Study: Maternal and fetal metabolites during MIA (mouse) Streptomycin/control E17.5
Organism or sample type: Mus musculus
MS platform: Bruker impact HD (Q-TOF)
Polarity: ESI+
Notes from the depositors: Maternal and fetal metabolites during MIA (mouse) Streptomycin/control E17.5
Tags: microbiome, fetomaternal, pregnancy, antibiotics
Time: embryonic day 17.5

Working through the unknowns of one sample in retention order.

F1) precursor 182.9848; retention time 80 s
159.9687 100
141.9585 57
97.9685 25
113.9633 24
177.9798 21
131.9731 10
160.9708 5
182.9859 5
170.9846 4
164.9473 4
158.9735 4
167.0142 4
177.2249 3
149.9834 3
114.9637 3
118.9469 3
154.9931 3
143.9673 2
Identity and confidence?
Likely inorganic or metal-containing ion.

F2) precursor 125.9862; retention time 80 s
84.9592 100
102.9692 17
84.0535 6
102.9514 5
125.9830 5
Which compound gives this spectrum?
Reads as calcium adduct ion (CaC3H4NO2+). A better scan would help confirm this.

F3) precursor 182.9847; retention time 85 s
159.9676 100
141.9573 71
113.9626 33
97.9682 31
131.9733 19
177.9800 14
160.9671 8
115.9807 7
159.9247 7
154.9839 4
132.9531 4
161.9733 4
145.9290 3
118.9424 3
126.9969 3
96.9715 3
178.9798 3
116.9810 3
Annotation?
Likely inorganic or metal-containing ion.

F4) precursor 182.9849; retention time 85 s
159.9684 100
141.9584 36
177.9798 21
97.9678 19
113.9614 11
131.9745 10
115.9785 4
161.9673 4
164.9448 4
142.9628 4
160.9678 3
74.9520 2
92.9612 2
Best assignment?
Likely inorganic or metal-containing ion.

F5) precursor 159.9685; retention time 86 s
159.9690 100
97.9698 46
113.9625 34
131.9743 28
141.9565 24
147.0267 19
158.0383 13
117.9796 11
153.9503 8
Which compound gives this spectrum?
Likely inorganic or metal-containing ion.

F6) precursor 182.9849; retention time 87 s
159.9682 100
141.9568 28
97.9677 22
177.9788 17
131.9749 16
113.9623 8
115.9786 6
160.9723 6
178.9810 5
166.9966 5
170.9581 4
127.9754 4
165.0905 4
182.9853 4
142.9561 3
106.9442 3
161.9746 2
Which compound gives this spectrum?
Likely inorganic or metal-containing ion.

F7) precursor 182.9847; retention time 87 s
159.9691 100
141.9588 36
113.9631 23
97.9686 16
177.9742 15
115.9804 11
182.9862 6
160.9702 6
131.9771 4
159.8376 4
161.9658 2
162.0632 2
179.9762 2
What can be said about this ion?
Likely inorganic or metal-containing ion.

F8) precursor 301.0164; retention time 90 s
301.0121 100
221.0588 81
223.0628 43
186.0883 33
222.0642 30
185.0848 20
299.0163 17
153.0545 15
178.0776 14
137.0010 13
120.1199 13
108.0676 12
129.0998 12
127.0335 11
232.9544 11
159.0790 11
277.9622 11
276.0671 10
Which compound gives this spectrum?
Neutral losses: SO3 to 221.0588. Formula: undetermined. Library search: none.

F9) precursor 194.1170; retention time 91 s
194.1165 100 precursor
135.0428 16 C8H7O2+ loss of C3H9N
120.0440 14 C7H6NO+ loss of C4H10O
170.9755 5
110.9071 4
164.9899 4
182.9553 4
100.9823 3
124.0393 3 C6H6NO2+ loss of C5H10
146.0616 2
169.9625 2
136.0471 2
135.0227 2
131.9168 2
128.9815 2
Identity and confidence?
Likely formula C11H15NO2 ([M+H]+, ion C11H16NO2+).

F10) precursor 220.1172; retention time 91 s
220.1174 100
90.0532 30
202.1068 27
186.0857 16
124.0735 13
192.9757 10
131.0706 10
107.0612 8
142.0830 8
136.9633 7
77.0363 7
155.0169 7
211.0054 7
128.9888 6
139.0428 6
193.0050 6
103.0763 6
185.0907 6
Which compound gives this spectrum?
Tentative composition C9H18NO5+.

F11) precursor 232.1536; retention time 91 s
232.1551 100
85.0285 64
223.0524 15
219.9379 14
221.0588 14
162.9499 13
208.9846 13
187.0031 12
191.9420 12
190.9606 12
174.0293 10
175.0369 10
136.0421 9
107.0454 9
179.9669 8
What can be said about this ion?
Composition C11H22NO4+; not identified further. A better scan would help confirm this.

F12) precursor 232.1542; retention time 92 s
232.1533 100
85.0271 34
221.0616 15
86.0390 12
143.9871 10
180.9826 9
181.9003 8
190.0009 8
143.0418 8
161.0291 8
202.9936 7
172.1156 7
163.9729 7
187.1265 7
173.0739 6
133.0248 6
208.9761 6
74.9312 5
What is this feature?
Composition C11H22NO4+; not identified further. A better scan would help confirm this.

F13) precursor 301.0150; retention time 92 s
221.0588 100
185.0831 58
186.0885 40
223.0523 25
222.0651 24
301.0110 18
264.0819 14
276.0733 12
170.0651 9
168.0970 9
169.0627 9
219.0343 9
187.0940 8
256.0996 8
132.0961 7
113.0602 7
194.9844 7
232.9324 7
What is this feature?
Neutral losses: SO3 to 221.0588. Formula: undetermined. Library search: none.

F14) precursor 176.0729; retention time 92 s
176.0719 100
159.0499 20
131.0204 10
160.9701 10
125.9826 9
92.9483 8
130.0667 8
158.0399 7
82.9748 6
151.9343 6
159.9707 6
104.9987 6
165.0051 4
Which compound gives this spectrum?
Composition C7H14NO2S+; not identified further. A better scan would help confirm this.

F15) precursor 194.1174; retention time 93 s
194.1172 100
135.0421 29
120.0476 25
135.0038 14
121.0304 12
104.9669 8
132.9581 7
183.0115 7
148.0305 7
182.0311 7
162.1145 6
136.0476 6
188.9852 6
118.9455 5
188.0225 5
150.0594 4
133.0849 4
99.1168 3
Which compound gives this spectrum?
Composition C11H16NO2+; not identified further.

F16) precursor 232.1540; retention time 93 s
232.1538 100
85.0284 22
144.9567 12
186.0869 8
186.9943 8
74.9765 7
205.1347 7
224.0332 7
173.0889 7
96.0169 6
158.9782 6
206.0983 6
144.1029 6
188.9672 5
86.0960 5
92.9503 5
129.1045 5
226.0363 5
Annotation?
Tentative composition C11H22NO4+.

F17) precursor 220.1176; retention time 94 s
220.1178 100 precursor
90.0552 17 C3H8NO2+ loss of C6H10O3
202.1075 15 C9H16NO4+ loss of H2O
184.0973 13 C9H14NO3+ loss of 2 H2O
186.0893 11
185.0811 8 C9H13O4+ loss of H2O + NH3
142.0836 7
124.0740 4 C7H10NO+ loss of C2H8O4
215.0306 3
86.0945 3
92.0584 3
131.0001 3
180.9800 3
158.9232 3
199.0579 3
84.9585 2
104.0768 2
175.0878 2
Which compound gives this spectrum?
[M+H]+ of C9H17NO5; best candidate, uncertain: pantothenic acid, CC(C)(CO)C(O)C(=O)NCCC(=O)O.
Candidates for C9H17NO5 [M+H]+, with the chance of each: pantothenic acid, CC(C)(CO)C(O)C(=O)NCCC(=O)O (0.56); something else (0.44)

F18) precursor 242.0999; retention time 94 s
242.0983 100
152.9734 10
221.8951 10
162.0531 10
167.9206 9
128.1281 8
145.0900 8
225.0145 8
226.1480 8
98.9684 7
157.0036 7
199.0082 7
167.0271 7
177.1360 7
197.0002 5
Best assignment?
Composition C9H17NNaO5+; not identified further. This ion alone may not settle the call.

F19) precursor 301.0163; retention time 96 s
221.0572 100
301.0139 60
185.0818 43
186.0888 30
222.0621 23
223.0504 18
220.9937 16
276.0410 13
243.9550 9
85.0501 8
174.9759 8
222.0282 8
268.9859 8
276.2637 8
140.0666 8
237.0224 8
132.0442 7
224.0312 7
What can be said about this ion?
Neutral losses: SO3 to 221.0572. Tentative formulas, best first: C10H10ClN4O3S+ (score 0.14, explains 60%). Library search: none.

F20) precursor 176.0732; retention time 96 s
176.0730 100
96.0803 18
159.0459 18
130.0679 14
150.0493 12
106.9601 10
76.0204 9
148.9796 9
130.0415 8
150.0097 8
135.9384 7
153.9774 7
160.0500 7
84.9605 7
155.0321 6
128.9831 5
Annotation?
Tentative composition C7H14NO2S+. A better scan would help confirm this.

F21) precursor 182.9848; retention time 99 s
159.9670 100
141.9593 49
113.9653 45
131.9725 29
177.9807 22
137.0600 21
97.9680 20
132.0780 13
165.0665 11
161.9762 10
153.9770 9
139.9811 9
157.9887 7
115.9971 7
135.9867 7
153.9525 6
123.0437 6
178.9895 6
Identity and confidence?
Likely inorganic or metal-containing ion.

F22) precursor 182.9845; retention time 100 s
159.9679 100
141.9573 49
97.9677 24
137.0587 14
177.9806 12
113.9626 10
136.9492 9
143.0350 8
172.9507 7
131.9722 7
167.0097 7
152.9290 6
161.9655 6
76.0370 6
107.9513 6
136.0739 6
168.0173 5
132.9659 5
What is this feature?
Likely inorganic or metal-containing ion.

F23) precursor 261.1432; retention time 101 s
261.1422 100 precursor
132.1027 38 C6H14NO2+ loss of C5H7NO3
86.0936 28
244.1157 9 C11H18NO5+ loss of NH3
84.0433 7 C4H6NO+ loss of C7H15NO4
198.1150 7
193.9776 5
150.0592 5
243.0247 5
245.1115 4 C10H17N2O5+ loss of CH4
220.0130 4
196.9558 4
246.9739 3
98.0572 3
132.0583 3
128.0695 3 C6H10NO2+ loss of C5H11NO3
131.0464 3
192.9868 3
Which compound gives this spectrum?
[M+H]+ of C11H20N2O5; a weak lead is gamma-Glutamylleucine, CC(C)CC(NC(=O)CCC(N)C(=O)O)C(=O)O or something close to it.
Candidates for C11H20N2O5 [M+H]+, with the chance of each: gamma-Glutamylleucine, CC(C)CC(NC(=O)CCC(N)C(=O)O)C(=O)O (0.44); gamma-Glu-Ile, CCC(C)C(NC(=O)CCC(N)C(=O)O)C(=O)O (0.09); something else (0.47)

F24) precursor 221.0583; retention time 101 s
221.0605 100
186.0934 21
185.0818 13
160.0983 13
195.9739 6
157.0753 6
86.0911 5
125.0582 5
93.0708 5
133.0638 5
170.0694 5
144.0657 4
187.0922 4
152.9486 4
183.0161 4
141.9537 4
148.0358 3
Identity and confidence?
Neutral losses: HCl to 185.0818. Formula: undetermined. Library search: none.

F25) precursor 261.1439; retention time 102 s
261.1434 100 precursor
132.1014 28 C6H14NO2+ loss of C5H7NO3
198.1107 27 C10H16NO3+ loss of CH5NO2
86.0961 21 C5H12N+ loss of C6H9NO5
130.0490 12 C5H8NO3+ loss of C6H13NO2
133.1041 8
244.1327 7
241.0297 6
84.0446 5 C4H6NO+ loss of C7H15NO4
245.0984 5
183.0244 5
218.0356 5
233.0420 5
237.9511 5
141.0199 4
224.1569 4
251.0487 4
232.0540 4
Annotation?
[M+H]+ of C11H20N2O5; a weak lead is gamma-Glutamylleucine, CC(C)CC(NC(=O)CCC(N)C(=O)O)C(=O)O or something close to it.
Candidates for C11H20N2O5 [M+H]+, with the chance of each: gamma-Glutamylleucine, CC(C)CC(NC(=O)CCC(N)C(=O)O)C(=O)O (0.38); gamma-Glu-Ile, CCC(C)C(NC(=O)CCC(N)C(=O)O)C(=O)O (0.28); 2-[[(4S)-4-amino-4-carboxybutanoyl]amino]hexanoic acid, CCCCC(NC(=O)CCC(N)C(=O)O)C(=O)O (0.04); something else (0.30)
